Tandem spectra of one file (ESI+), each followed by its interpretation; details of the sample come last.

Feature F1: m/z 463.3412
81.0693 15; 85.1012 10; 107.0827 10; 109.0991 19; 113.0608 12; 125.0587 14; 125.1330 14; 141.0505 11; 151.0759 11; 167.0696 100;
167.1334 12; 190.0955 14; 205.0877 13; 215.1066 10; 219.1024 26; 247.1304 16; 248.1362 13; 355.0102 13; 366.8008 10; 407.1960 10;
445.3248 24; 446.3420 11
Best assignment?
Ion formula probably C28H47O5+. Estimated probability 0.85. Retention 20.0 min.
Annotated peaks: 81.0693 = C6H9+; 85.1012 = C6H13+; 125.0587 = C7H9O2+; 125.1330 = C9H17+; 151.0759 = C9H11O2+; 167.0696 = C9H11O3+; 215.1066 = C14H15O2+; 219.1024 = C13H15O3+; 247.1304 = C15H19O3+

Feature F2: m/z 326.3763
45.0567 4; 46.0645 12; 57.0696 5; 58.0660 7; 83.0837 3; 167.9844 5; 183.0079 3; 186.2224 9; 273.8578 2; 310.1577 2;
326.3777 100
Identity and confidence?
[M]+ of C22H48N; a weak lead is Didecyl-dimethylammonium, CCCCCCCCCC[N+](C)(C)CCCCCCCCCC or something close to it. Class: Organonitrogen compounds. Estimated probability 0.53. Retention 18.0 min.
Ranked candidates for C22H48N [M]+: 0.53 Didecyl-dimethylammonium, CCCCCCCCCC[N+](C)(C)CCCCCCCCCC; 0.07 trimethyl(nonadecyl)azanium, CCCCCCCCCCCCCCCCCCC[N+](C)(C)C; 0.40 something else
Annotated peaks: 46.0645 = C2H8N+; 57.0696 = C4H9+; 58.0660 = C3H8N+; 186.2224 = C12H28N+ (loss of C10H20); 326.3777 = C22H48N+ precursor

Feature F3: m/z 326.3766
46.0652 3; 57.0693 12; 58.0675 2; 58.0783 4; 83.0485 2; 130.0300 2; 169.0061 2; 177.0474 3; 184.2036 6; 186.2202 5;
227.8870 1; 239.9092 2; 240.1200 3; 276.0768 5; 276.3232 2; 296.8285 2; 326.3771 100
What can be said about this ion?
The ion is C22H48N+. Retention 18.0 min.

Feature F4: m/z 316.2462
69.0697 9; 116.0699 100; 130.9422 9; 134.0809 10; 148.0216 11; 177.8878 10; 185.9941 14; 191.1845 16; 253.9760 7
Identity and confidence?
Ion formula probably C17H34NO4+. Estimated probability 0.84. Retention 19.1 min.
Annotated peaks: 69.0697 = C5H9+; 116.0699 = C5H10NO2+; 134.0809 = C5H12NO3+ (loss of C12H22O)

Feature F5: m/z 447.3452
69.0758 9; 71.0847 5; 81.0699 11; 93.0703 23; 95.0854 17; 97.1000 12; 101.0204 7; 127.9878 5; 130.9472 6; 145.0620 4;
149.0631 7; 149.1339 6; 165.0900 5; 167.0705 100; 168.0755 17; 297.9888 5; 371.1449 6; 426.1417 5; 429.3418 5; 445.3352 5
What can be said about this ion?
Ion formula probably C28H47O4+. A better scan would help confirm this. Estimated probability 0.81. Retention 20.0 min.
Annotated peaks: 71.0847 = C5H11+; 81.0699 = C6H9+; 93.0703 = C7H9+; 95.0854 = C7H11+; 97.1000 = C7H13+; 165.0900 = C10H13O2+; 167.0705 = C9H11O3+

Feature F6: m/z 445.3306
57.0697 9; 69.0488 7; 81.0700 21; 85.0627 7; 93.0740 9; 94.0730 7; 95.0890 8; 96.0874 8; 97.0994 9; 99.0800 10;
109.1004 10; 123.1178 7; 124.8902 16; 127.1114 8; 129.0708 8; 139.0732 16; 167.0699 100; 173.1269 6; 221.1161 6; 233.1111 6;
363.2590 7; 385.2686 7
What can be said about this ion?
Ion formula probably C28H45O4+. Estimated probability 0.61. Retention 19.9 min.
Annotated peaks: 57.0697 = C4H9+; 81.0700 = C6H9+; 99.0800 = C6H11O+; 109.1004 = C8H13+; 127.1114 = C8H15O+; 167.0699 = C9H11O3+; 221.1161 = C13H17O3+

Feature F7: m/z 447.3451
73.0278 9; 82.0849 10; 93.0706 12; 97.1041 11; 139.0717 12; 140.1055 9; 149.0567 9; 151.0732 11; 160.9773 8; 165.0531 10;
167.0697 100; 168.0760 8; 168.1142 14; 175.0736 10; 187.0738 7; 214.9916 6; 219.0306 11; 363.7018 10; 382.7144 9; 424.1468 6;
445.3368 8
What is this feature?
Ion formula probably C28H47O4+. A better scan would help confirm this. Estimated probability 0.88. Retention 20.0 min.
Annotated peaks: 73.0278 = C3H5O2+; 93.0706 = C7H9+; 165.0531 = C9H9O3+; 167.0697 = C9H11O3+; 175.0736 = C11H11O2+; 187.0738 = C12H11O2+

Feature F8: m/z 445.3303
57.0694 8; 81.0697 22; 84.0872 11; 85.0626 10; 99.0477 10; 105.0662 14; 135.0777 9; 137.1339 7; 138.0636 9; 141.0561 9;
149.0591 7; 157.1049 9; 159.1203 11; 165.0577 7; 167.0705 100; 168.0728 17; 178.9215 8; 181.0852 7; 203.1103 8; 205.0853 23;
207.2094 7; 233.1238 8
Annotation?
Ion formula probably C28H45O4+. Estimated probability 0.84. Retention 19.8 min.
Annotated peaks: 57.0694 = C4H9+; 81.0697 = C6H9+; 149.0591 = C9H9O2+; 167.0705 = C9H11O3+; 181.0852 = C10H13O3+; 205.0853 = C12H13O3+; 207.2094 = C15H27+

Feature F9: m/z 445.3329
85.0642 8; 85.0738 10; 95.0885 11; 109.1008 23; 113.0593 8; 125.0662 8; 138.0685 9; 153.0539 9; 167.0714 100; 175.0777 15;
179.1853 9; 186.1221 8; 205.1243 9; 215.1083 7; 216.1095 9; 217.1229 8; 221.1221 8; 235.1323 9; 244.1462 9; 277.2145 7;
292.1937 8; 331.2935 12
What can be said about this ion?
Ion formula probably C28H45O4+. A better scan would help confirm this. Retention 19.9 min.

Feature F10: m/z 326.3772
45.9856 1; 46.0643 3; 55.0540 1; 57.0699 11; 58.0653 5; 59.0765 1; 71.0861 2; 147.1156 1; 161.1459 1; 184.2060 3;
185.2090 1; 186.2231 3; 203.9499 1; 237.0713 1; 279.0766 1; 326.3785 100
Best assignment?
[M]+ of C22H48N; a weak lead is Didecyl-dimethylammonium, CCCCCCCCCC[N+](C)(C)CCCCCCCCCC or something close to it. Class: Organonitrogen compounds. Estimated probability 0.66. Retention 18.0 min.
Ranked candidates: 0.66 Didecyl-dimethylammonium, CCCCCCCCCC[N+](C)(C)CCCCCCCCCC as [M]+; 0.09 dimethyl-bis(8-methylnonyl)azanium, CC(C)CCCCCCC[N+](C)(C)CCCCCCCC(C)C as [M]+; 0.04 N,N-dimethylicosan-1-amine, CCCCCCCCCCCCCCCCCCCCN(C)C as [M+H]+; 0.21 something else
Annotated peaks: 46.0643 = C2H8N+; 55.0540 = C4H7+; 57.0699 = C4H9+; 58.0653 = C3H8N+; 71.0861 = C5H11+; 184.2060 = C12H26N+ (loss of C10H22); 326.3785 = C22H48N+ precursor

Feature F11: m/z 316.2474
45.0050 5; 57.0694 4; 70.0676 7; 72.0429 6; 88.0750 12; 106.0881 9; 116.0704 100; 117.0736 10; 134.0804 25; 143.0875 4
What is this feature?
The ion is C17H34NO4+. A better scan would help confirm this. Estimated probability 0.97. Retention 18.9 min.
Annotated peaks: 57.0694 = C4H9+; 88.0750 = C4H10NO+; 116.0704 = C5H10NO2+; 134.0804 = C5H12NO3+ (loss of C12H22O)

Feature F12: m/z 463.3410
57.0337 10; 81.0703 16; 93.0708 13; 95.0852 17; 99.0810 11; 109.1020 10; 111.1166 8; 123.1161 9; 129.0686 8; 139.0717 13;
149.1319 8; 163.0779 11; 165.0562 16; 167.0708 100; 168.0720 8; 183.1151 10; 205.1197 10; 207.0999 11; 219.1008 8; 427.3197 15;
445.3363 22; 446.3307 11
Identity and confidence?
Ion formula probably C28H47O5+. Estimated probability 0.80. Retention 20.0 min.
Annotated peaks: 57.0337 = C3H5O+; 81.0703 = C6H9+; 93.0708 = C7H9+; 95.0852 = C7H11+; 99.0810 = C6H11O+; 109.1020 = C8H13+; 111.1166 = C8H15+; 123.1161 = C9H15+; 129.0686 = C10H9+; 149.1319 = C11H17+; 167.0708 = C9H11O3+; 183.1151 = C14H15+; 207.0999 = C12H15O3+; 219.1008 = C13H15O3+; 427.3197 = C28H43O3+ (loss of 2 H2O)

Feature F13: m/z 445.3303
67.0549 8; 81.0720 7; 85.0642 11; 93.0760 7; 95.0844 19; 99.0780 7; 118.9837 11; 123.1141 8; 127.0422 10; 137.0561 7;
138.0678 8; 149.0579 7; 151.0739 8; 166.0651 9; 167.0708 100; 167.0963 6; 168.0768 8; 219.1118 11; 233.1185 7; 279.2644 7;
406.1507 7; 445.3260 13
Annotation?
Ion formula probably C28H45O4+. Estimated probability 0.83. Retention 19.8 min.
Annotated peaks: 67.0549 = C5H7+; 85.0642 = C5H9O+; 95.0844 = C7H11+; 151.0739 = C9H11O2+; 167.0708 = C9H11O3+; 445.3260 = C28H45O4+ precursor

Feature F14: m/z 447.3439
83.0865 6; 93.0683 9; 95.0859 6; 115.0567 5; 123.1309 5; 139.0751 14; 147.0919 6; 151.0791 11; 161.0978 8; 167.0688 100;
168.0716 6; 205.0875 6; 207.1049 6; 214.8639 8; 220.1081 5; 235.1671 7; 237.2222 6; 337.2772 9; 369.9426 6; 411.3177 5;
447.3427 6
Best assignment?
Ion formula probably C28H47O4+. A better scan would help confirm this. Estimated probability 0.87. Retention 20.0 min.
Annotated peaks: 83.0865 = C6H11+; 95.0859 = C7H11+; 139.0751 = C8H11O2+; 167.0688 = C9H11O3+; 235.1671 = C15H23O2+; 237.2222 = C16H29O+; 447.3427 = C28H47O4+ precursor

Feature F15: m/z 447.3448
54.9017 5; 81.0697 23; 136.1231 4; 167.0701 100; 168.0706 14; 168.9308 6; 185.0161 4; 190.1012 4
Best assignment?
Ion formula probably C28H47O4+. Estimated probability 0.64. Retention 20.0 min.
Annotated peaks: 81.0697 = C6H9+; 167.0701 = C9H11O3+

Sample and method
Species: Nepenthes x ventrata
Instrument: Bruker Daltonics maXis series
Preparation in this study: Tissue powder extracted with MeOH:ammonium acetate buffer (polar) or MTBE:MeOH:water (lipid); UPLC-ESI-qTOF (Bruker maXis), positive mode, data-dependent MS/MS; polar extracts injected concentrated and 1:10 diluted.
Study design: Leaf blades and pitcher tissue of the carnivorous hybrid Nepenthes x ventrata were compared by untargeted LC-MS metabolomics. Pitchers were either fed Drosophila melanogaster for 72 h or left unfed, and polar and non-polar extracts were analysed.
Run details: material: leaf blade; method: concentrated injection, positive mode; time: 72 h; treatment: untreated (no prey); extract: polar (methanol buffer)
Data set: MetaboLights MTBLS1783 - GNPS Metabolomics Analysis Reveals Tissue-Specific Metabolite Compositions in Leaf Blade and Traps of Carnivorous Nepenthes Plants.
Keywords: GNPS Metabolomics MetaboLights
